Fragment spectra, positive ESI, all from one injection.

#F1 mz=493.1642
MEDIUM (5-30%): 267.0946; 251.0636; 268.1016; 377.0974 [C20H18NaO6+]; 266.0634; 229.0852 [C14H13O3+]; 266.0958; 149.0606 [C9H9O2+] | TALL (>30%): 265.0854 [C17H13O3+]; 386.1058
Assignment: Ion formula probably C29H26NaO6+. A better scan would help confirm this. Confidence 0.65. Observed at 452 s.

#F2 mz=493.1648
MEDIUM (5-30%): 386.1098; 251.0709 [C16H11O3+]; 266.0865; 257.0648; 395.1136; 229.0836 [C12H14NaO3+]; 264.0718; 213.0511 [C11H10NaO3+] | TALL (>30%): 265.0855 [C17H13O3+]; 267.0996 [C15H16NaO3+]
Assignment: Ion formula probably C29H26NaO6+. A better scan would help confirm this. Confidence 0.64. Observed at 443 s.

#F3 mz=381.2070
MEDIUM (5-30%): 371.1030; 266.0724; 257.0740; 229.0871; 379.0655; 343.0576; 215.0299; 145.0630; 159.0109 | TALL (>30%): 313.1437 [C19H21O4+ (loss of C5H8)]
Assignment: Ion formula probably C24H29O4+. A better scan would help confirm this. Confidence 0.81. Observed at 465 s.

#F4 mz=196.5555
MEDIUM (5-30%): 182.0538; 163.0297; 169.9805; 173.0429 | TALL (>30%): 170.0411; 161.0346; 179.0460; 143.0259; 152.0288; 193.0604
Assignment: No confident match or formula. Observed at 444 s.

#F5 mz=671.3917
SHORT (<5%): 321.1053; 125.0579; 349.0986 | MEDIUM (5-30%): 350.1438; 243.1694 [C12H23N2O3+]; 346.2431; 81.0304; 259.0975 | TALL (>30%): 349.1420; 345.2393
Assignment: Tentatively COc1ccc(C23CCC(CN(C(=O)C4CCC(OC(=O)N5CC(O)C5)CC4)c4nccc(-c5cnn(C(C)C)c5)n4)(CC2)CC3)cc1C or a related isomer (C38H50N6O5, [M+H]+). A better scan would help confirm this. Confidence 0.51. Observed at 470 s.

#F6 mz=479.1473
SHORT (<5%): 292.1027; 183.0775; 229.0848; 371.1090 | MEDIUM (5-30%): 252.0764 [C14H13NaO3+•]; 269.0787 [C14H14NaO4+]; 257.0673; 266.0741 | TALL (>30%): 251.0684 [C14H12NaO3+]
Assignment: Ion formula C28H24NaO6+; adduct and structure open. A better scan would help confirm this. Confidence 0.97. Observed at 447 s.

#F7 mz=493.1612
MEDIUM (5-30%): 386.1197; 267.1023 [C17H15O3+]; 229.0899; 251.0669 [C14H12NaO3+]; 233.0784 [C11H14NaO4+]; 272.0655 [C13H13NaO5+•]; 491.1315; 482.2956 | TALL (>30%): 265.0847; 266.0839
Assignment: Ion C29H26NaO6+, likely [M+Na]+ of C29H26O6; structure open. A better scan would help confirm this. Confidence 0.76. Observed at 438 s.

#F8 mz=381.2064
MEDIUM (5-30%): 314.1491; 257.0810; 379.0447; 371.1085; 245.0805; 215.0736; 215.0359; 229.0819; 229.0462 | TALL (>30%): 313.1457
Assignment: Ion formula probably C24H29O4+. Observed at 466 s.

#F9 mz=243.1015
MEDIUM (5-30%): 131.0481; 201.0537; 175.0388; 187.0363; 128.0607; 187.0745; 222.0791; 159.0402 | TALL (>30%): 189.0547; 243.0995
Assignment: Neutral losses: C3H6 to 201.0537, C5H8 to 175.0388. Formula candidates: C15H15O3+ 0.75. Under C15H15O3+: fragment formulas: 201.0537 C12H9O3+, 189.0547 C11H9O3+, 187.0745 C12H11O2+, 175.0388 C10H7O3+, 131.0481 C9H7O+. Observed at 454 s.

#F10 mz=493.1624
MEDIUM (5-30%): 266.0814; 386.1108 [C22H19NaO5+•]; 213.0526 [C11H10NaO3+]; 155.0866; 185.0463; 380.1073; 269.0748 | TALL (>30%): 265.0840 [C15H14NaO3+]; 251.0700 [C16H11O3+]; 267.1005
Assignment: Ion C29H26NaO6+, likely [M+Na]+ of C29H26O6; structure open. A better scan would help confirm this. Confidence 0.77. Observed at 465 s.

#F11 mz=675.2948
SHORT (<5%): 390.1880; 349.0847; 610.2640; 258.0811; 353.1883; 353.0680 | MEDIUM (5-30%): 350.1455; 345.2374; 243.1789 | TALL (>30%): 349.1434 [C22H21O4+]
Assignment: Ion formula probably C40H44NaO8+. This ion alone may not settle the call. Confidence 0.54. Observed at 477 s.

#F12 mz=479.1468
SHORT (<5%): 223.9990; 320.2262 | MEDIUM (5-30%): 269.0816 [C16H13O4+]; 252.0674; 270.0834; 371.1057; 214.8598; 376.0879; 167.0716 | TALL (>30%): 251.0676 [C14H12NaO3+]
Assignment: Ion formula probably C28H24NaO6+. A better scan would help confirm this. Confidence 0.70. Observed at 483 s.

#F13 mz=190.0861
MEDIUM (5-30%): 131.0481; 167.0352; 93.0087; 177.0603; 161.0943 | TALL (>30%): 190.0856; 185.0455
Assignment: Ion formula probably C11H12NO2+. Observed at 473 s.

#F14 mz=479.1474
SHORT (<5%): 451.5222 | MEDIUM (5-30%): 269.0790 [C14H14NaO4+]; 252.0701; 371.1081 [C27H15O2+] | TALL (>30%): 251.0689
Assignment: Ion formula C28H24NaO6+; adduct and structure open. A better scan would help confirm this. Confidence 0.97. Observed at 450 s.

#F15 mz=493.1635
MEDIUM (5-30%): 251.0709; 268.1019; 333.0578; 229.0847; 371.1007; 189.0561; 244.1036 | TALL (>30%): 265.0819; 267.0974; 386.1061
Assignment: Ion formula probably C29H26NaO6+. A better scan would help confirm this. Observed at 440 s.

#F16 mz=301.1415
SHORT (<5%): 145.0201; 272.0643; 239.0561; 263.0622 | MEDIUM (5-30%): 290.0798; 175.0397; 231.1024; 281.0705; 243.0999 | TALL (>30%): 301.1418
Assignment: Ion formula probably C16H22NaO4+. Observed at 459 s.

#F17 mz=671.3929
SHORT (<5%): 125.0586; 183.0994; 430.1301 | MEDIUM (5-30%): 350.1443; 243.1738 [C17H23O+]; 346.2439; 81.0312 | TALL (>30%): 349.1421; 345.2415 [C22H33O3+]
Assignment: Tentatively COc1ccc(C23CCC(CN(C(=O)C4CCC(OC(=O)N5CC(O)C5)CC4)c4cncc(-c5cnn(C(C)C)c5)n4)(CC2)CC3)cc1C or a related isomer (C38H50N6O5, [M+H]+). A better scan would help confirm this. Confidence 0.51. Observed at 438 s.

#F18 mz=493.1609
MEDIUM (5-30%): 266.0831; 251.0717; 229.0864 [C14H13O3+]; 272.0831; 371.1061 [C27H15O2+]; 379.1118; 263.1281 [C15H19O4+]; 396.1207 | TALL (>30%): 265.0837 [C15H14NaO3+]; 267.0947
Assignment: Ion C29H26NaO6+, likely [M+Na]+ of C29H26O6; structure open. A better scan would help confirm this. Confidence 0.72. Observed at 480 s.

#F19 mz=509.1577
SHORT (<5%): 251.1223; 251.0051 | MEDIUM (5-30%): 282.0837; 252.0704; 299.0927 [C17H15O5+]; 269.0759; 402.1317; 132.0347 | TALL (>30%): 281.0793; 251.0664 [C14H12NaO3+]
Assignment: Ion C29H26NaO7+, likely [M+Na]+ of C29H26O7; structure open. A better scan would help confirm this. Confidence 0.83. Observed at 483 s.

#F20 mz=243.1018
MEDIUM (5-30%): 187.0394 [C11H7O3+ (loss of C4H8)]; 131.0482 [C9H7O+]; 201.0530; 175.0358; 173.0583; 190.0581; 159.0437 [C10H7O2+ (loss of C5H8O)]; 228.0756 | TALL (>30%): 243.1016 [C15H15O3+ (precursor)]; 189.0551 [C11H9O3+ (loss of C4H6)]
Assignment: Ion formula C15H15O3+; adduct and structure open. A better scan would help confirm this. Confidence 0.98. Observed at 453 s.
Ranked candidates for C15H16O4 [M+H-H2O]+: Auraptenol, C=C(C)C(O)Cc1c(OC)ccc2ccc(=O)oc12 (0.19); Micromarin F, COc1ccc2ccc(=O)oc2c1CC=C(C)CO (0.06); not listed (0.75)

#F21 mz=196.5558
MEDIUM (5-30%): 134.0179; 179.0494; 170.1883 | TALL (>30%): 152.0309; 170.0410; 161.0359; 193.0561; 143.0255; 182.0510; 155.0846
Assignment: Unknown. Observed at 477 s.

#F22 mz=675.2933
SHORT (<5%): 244.1771; 125.0580 [C5H10NaO2+]; 435.0733; 315.2067; 126.0579; 477.2118 | MEDIUM (5-30%): 350.1437; 345.2393 [C20H34NaO3+]; 346.2376 | TALL (>30%): 349.1421
Assignment: Ion formula probably C40H44NaO8+. Confidence 0.64. Observed at 465 s.

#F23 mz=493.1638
MEDIUM (5-30%): 251.0751; 267.1010 [C17H15O3+]; 266.0930; 281.0795; 268.1012; 371.0928 [C23H15O5+]; 259.0953; 229.0866 [C14H13O3+] | TALL (>30%): 265.0861 [C17H13O3+]; 386.1041
Assignment: Ion formula probably C29H26NaO6+. A better scan would help confirm this. Confidence 0.69. Observed at 459 s.

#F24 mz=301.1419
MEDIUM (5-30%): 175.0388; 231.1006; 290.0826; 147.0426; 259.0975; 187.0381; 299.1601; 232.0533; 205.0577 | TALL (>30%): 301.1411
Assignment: Ion formula probably C16H22NaO4+. A better scan would help confirm this. Observed at 458 s.

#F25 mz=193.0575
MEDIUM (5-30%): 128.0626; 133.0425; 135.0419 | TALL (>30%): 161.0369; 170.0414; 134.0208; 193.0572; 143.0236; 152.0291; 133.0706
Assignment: Likely calcium adduct ion: CaC6H17O2S+. Confidence 0.60. Observed at 465 s.

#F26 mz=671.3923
SHORT (<5%): 343.2209; 125.0559 [C2H9N2O4+]; 81.0300 | MEDIUM (5-30%): 345.2420 [C22H33O3+]; 350.1414; 243.1698 [C12H23N2O3+]; 346.2452 | TALL (>30%): 349.1408 [C18H17N6O2+]
Assignment: Tentatively COc1ccc(C23CCC(CN(C(=O)C4CCC(OC(=O)N5CC(O)C5)CC4)c4nccc(-c5cnn(C(C)C)c5)n4)(CC2)CC3)cc1C or a related isomer (C38H50N6O5, [M+H]+). A better scan would help confirm this. Confidence 0.51. Observed at 472 s.

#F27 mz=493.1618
MEDIUM (5-30%): 386.1098; 229.0896; 266.0838; 251.0723; 227.1310; 252.0684; 334.9659; 387.1136 | TALL (>30%): 265.0835 [C15H14NaO3+]; 267.0988 [C15H16NaO3+]
Assignment: Ion C29H26NaO6+, likely [M+Na]+ of C29H26O6; structure open. A better scan would help confirm this. Confidence 0.74. Observed at 472 s.

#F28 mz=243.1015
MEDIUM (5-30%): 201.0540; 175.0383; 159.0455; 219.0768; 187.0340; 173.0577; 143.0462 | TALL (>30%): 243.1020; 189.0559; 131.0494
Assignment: Ion formula C15H15O3+; adduct and structure open. A better scan would help confirm this. Observed at 456 s.

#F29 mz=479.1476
SHORT (<5%): 320.0012; 79.0559; 265.0179; 253.0850; 291.9572; 163.1414; 324.8791 | MEDIUM (5-30%): 252.0725; 269.0822 | TALL (>30%): 251.0676 [C14H12NaO3+]
Assignment: Ion formula probably C28H24NaO6+. A better scan would help confirm this. Confidence 0.67. Observed at 484 s.

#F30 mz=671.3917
MEDIUM (5-30%): 345.2394; 350.1436; 346.2437; 243.1683; 125.0571; 81.0295 | TALL (>30%): 349.1403 [C18H17N6O2+]
Assignment: Tentatively COc1ccc(C23CCC(CN(C(=O)C4CCC(OC(=O)N5CC(O)C5)CC4)c4cncc(-c5cnn(C(C)C)c5)n4)(CC2)CC3)cc1C or a related isomer (C38H50N6O5, [M+H]+). A better scan would help confirm this. Confidence 0.51. Observed at 471 s.

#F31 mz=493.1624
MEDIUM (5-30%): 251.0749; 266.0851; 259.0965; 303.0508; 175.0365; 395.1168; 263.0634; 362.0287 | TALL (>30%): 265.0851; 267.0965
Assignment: Ion formula probably C29H26NaO6+. A better scan would help confirm this. Some main peaks are unassigned, so the spectrum may be mixed. Observed at 466 s.

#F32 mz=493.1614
MEDIUM (5-30%): 371.1002; 251.0662; 266.0862; 386.1062; 281.0836; 175.0390 [C10H7O3+]; 290.0895 [C17H15NaO3+•]; 229.0819 | TALL (>30%): 265.0829 [C15H14NaO3+]; 267.1000
Assignment: Ion C29H26NaO6+, likely [M+Na]+ of C29H26O6; structure open. A better scan would help confirm this. Confidence 0.76. Observed at 441 s.

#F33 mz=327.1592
SHORT (<5%): 240.0714 | MEDIUM (5-30%): 271.0964 [C16H15O4+ (loss of C4H8)]; 239.0697 [C15H11O3+ (loss of C5H12O)]; 297.1119 [C18H17O4+ (loss of C2H6)]; 285.1103; 259.0991; 241.0495 [C14H9O4+ (loss of C6H14)]; 255.0664; 183.0791 | TALL (>30%): 327.1597 [C20H23O4+ (precursor)]
Assignment: Ion C20H23O4+, likely [M+H]+ of C20H22O4; structure open. A better scan would help confirm this. Confidence 0.85. Observed at 485 s.
Ranked candidates for C20H22O4 [M+H]+: Dentatin, C=CC(C)(C)c1c2c(c(OC)c3ccc(=O)oc13)C=CC(C)(C)O2 (0.30); Dehydrodieugenol, C=CCc1cc(OC)c(O)c(-c2cc(CC=C)cc(OC)c2O)c1 (0.12); C=CCc1cc(O)c(O)c(-c2cc(CC=C)cc(OC)c2OC)c1 (0.05); not listed (0.53)

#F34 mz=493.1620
MEDIUM (5-30%): 251.0709 [C16H11O3+]; 281.0794; 229.0886; 395.1196; 334.0806 [C18H15NaO5+•]; 395.0814 | TALL (>30%): 265.0843 [C15H14NaO3+]; 267.1010 [C17H15O3+]; 266.0843; 386.1119 [C22H19NaO5+•]
Assignment: Ion C29H26NaO6+, likely [M+Na]+ of C29H26O6; structure open. A better scan would help confirm this. Confidence 0.77. Observed at 476 s.

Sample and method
MS platform: maXis 4G
Run type: blank
Method: maXis 4G LC-MS
Dataset: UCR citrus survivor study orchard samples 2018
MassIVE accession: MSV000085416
